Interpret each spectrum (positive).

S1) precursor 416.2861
60.0449|101
70.0656|1000
72.0811|340
84.0447|136
84.0810|545
86.0966|572
89.0599|715 "C4H9O2+"
102.0552|78
110.0716|124
120.0809|52
126.0546|67
129.1024|483
130.0504|96
133.0858|383 "C6H13O3+"
136.0758|54
177.1126|80 "C8H17O4+"
200.0659|78
273.8892|59
287.0999|59
371.2274|73 "C16H35O9+ (loss of C2H7N)"
Call: Ion formula probably C18H42NO9+. Likely class: Organooxygen compounds. This scan alone may not settle the call. It comes off at 148 s.

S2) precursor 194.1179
58.0657|170 "C3H8N+"
107.0493|36 "C7H7O+ (loss of C4H9NO)"
135.0441|638 "C8H7O2+ (loss of C3H9N)"
136.0477|14
138.0663|28
147.0634|13
170.9143|115
188.9247|343
194.1177|1000 "precursor"
Call: [M]+ of C11H16NO2; a weak lead is (4-carboxyphenyl)methyl-trimethylazanium, C[N+](C)(C)Cc1ccc(C(=O)O)cc1 or something close to it. Likely class: Benzene and substituted derivatives. It comes off at 102 s.
Structure candidates for C11H16NO2 [M]+, most likely first: 43% (4-carboxyphenyl)methyl-trimethylazanium, C[N+](C)(C)Cc1ccc(C(=O)O)cc1; 3% (3-carboxyphenyl)methyl-trimethylazanium, C[N+](C)(C)Cc1cccc(C(=O)O)c1; 54% something else

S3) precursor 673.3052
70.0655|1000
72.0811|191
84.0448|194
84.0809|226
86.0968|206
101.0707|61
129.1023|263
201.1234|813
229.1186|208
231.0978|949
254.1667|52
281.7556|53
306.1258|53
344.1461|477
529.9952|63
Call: Fragments with one fitting formula: 129.1023 C6H13N2O+, 101.0707 C4H9N2O+, 86.0968 C5H12N+, 84.0809 C5H10N+, 84.0448 C4H6NO+, 72.0811 C4H10N+, 70.0655 C4H8N+. Commonly read as 86.0968 (leucine or isoleucine immonium), 84.0809 (lysine or pipecolate immonium), 84.0448 (glutamate or glutamine fragment), though other structures fit. It comes off at 155 s.

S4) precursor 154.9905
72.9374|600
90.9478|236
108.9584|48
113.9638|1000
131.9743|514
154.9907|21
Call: Likely inorganic or metal-containing ion. It comes off at 114 s.

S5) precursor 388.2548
70.0655|152
72.0812|59
84.0810|86
86.0966|94
87.0446|29
89.0599|1000 "C4H9O2+ from *CCOCCO"
107.0704|23
110.0716|31
120.0812|31
129.1025|129
133.0861|636 "C6H13O3+ from *CCOCCOCCO"
177.1126|160 "C8H17O4+ from *CCOCCOCCOCCO"
283.1754|26
327.2002|25
371.2291|160 "C16H35O9+ (loss of NH3)"
Call: [M+NH4]+ of C16H34O9, probably Octaethylene glycol, OCCOCCOCCOCCOCCOCCOCCOCCO. It comes off at 147 s.
Structure candidates for C16H34O9 [M+NH4]+, most likely first: 90% Octaethylene glycol, OCCOCCOCCOCCOCCOCCOCCOCCO; 10% something else

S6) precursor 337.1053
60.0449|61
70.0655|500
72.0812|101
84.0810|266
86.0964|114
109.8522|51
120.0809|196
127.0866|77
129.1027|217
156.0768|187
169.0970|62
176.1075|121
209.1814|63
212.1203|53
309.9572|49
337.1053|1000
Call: Fragments with one fitting formula: 156.0768 C6H10N3O2+, 129.1027 C6H13N2O+, 127.0866 C6H11N2O+, 120.0809 C8H10N+, 86.0964 C5H12N+, 84.0810 C5H10N+, 72.0812 C4H10N+, 70.0655 C4H8N+, 60.0449 C2H6NO+. Commonly read as 120.0809 (phenylalanine immonium), 86.0964 (leucine or isoleucine immonium), 84.0810 (lysine or pipecolate immonium), though other structures fit. It comes off at 126 s.

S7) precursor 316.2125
52.0803|38
57.0616|35
57.0801|38
67.0609|42
70.0656|76 "C4H8N+"
84.0810|92 "C5H10N+"
113.1233|49
123.1168|53 "C9H15+"
159.0655|253 "C7H11O4+"
176.0921|200 "C7H14NO4+"
216.1235|914 "C10H18NO4+"
308.6668|49
316.2125|1000 "precursor"
Call: [M+H]+ of C16H29NO5; best candidate, uncertain: COC(=O)CCC(=O)OCCN1C(C)(C)CC(O)CC1(C)C. It comes off at 72 s.
Structure candidates for C16H29NO5 [M+H]+, most likely first: 62% COC(=O)CCC(=O)OCCN1C(C)(C)CC(O)CC1(C)C; 6% C=C(CC(=O)OC)OOCCN1C(C)(C)CC(O)CC1(C)C; 3% COC(=O)CCC(=O)OCCN1C(C)(C)CCC(O)C1(C)C; 29% something else

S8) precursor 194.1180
58.0657|181 "C3H8N+"
107.0493|37 "C7H7O+ (loss of C4H9NO)"
135.0442|649 "C8H7O2+ (loss of C3H9N)"
138.0659|14
170.9141|143
188.9248|484
194.1177|1000 "precursor"
Call: [M]+ of C11H16NO2; a weak lead is (4-carboxyphenyl)methyl-trimethylazanium, C[N+](C)(C)Cc1ccc(C(=O)O)cc1 or something close to it. It comes off at 72 s.
Structure candidates for C11H16NO2 [M]+, most likely first: 43% (4-carboxyphenyl)methyl-trimethylazanium, C[N+](C)(C)Cc1ccc(C(=O)O)cc1; 3% (3-carboxyphenyl)methyl-trimethylazanium, C[N+](C)(C)Cc1cccc(C(=O)O)c1; 54% something else

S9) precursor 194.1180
58.0656|208 "C3H8N+"
107.0493|17
135.0441|656 "C8H7O2+ (loss of C3H9N)"
136.0476|15
138.0663|32
170.9138|85
188.9248|232
194.1177|1000 "precursor"
Call: [M]+ of C11H16NO2; a weak lead is (4-carboxyphenyl)methyl-trimethylazanium, C[N+](C)(C)Cc1ccc(C(=O)O)cc1 or something close to it. It comes off at 132 s.
Structure candidates for C11H16NO2 [M]+, most likely first: 43% (4-carboxyphenyl)methyl-trimethylazanium, C[N+](C)(C)Cc1ccc(C(=O)O)cc1; 3% (3-carboxyphenyl)methyl-trimethylazanium, C[N+](C)(C)Cc1cccc(C(=O)O)c1; 54% something else

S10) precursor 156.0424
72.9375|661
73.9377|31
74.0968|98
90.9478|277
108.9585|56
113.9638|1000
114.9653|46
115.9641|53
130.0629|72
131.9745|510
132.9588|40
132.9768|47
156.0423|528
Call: Likely inorganic or metal-containing ion. This scan alone may not settle the call. It comes off at 78 s.

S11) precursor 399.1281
50.0361|9
60.0450|13 "C2H6NO+"
63.9992|10
70.0656|196 "C4H8N+"
72.0812|52 "C4H10N+"
84.0445|16 "C4H6NO+"
84.0809|111 "C5H10N+"
86.0966|113 "C5H12N+"
102.0555|11 "C4H8NO2+"
110.0717|39 "C5H8N3+"
112.0862|12 "C5H10N3+"
129.1024|85 "C6H13N2O+"
182.8908|13
279.0856|75
356.1238|30
374.1920|14
382.1064|19
399.1283|1000 "precursor"
Call: [M+Na]+ of C17H20N4O6, probably Riboflavin, Cc1cc2nc3c(=O)[nH]c(=O)nc-3n(CC(O)C(O)C(O)CO)c2cc1C. It comes off at 147 s.
Structure candidates for C17H20N4O6 [M+Na]+, most likely first: 81% Riboflavin, Cc1cc2nc3c(=O)[nH]c(=O)nc-3n(CC(O)C(O)C(O)CO)c2cc1C; 19% something else

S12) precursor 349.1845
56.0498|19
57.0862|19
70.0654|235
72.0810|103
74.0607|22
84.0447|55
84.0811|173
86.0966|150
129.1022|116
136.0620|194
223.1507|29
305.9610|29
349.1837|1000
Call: Fragments with one fitting formula: 136.0620 C5H6N5+, 129.1022 C6H13N2O+, 86.0966 C5H12N+, 84.0811 C5H10N+, 84.0447 C4H6NO+, 74.0607 C3H8NO+, 72.0810 C4H10N+, 70.0654 C4H8N+, 56.0498 C3H6N+. Commonly read as 136.0620 (protonated adenine), 86.0966 (leucine or isoleucine immonium), 84.0811 (lysine or pipecolate immonium), though other structures fit. It comes off at 134 s.

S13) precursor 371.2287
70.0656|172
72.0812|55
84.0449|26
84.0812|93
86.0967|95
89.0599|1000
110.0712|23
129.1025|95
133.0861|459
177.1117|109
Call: Candidate ion formulas, none certain: C17H31N4O5+, score 0.66. Top candidate: [M+H]+ of C17H30N4O5. Assuming C17H31N4O5+: assigned ions: 129.1025 C6H13N2O+, 86.0967 C5H12N+, 84.0812 C5H10N+, 72.0812 C4H10N+, 70.0656 C4H8N+. It comes off at 146 s.

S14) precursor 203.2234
58.0655|34
71.0997|21
84.0810|111 "C5H10N+"
112.1122|1000
129.0414|26
129.1387|939 "C7H17N2+ from *CCCCNCCCN"
203.2233|136 "precursor"
Call: Spermine, NCCCNCCCCNCCCN; C10H26N4, [M+H]+. No standard was run. It comes off at 104 s.
Structure candidates for C10H26N4 [M+H]+, most likely first: 93% Spermine, NCCCNCCCCNCCCN; 7% something else

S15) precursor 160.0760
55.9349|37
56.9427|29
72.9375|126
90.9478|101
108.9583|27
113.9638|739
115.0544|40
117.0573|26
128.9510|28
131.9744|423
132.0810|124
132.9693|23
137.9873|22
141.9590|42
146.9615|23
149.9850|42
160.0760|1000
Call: Ion formula C10H10NO+; adduct and structure open. Much of the strong signal is not assigned to this ion. It comes off at 68 s.

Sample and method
Organism or sample type: Mus musculus
Acquired on: Q Exactive
Run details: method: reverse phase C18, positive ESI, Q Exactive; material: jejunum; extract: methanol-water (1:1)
Project: ABX 3D Mouse Plates 1-16
Keywords: 3DMouse
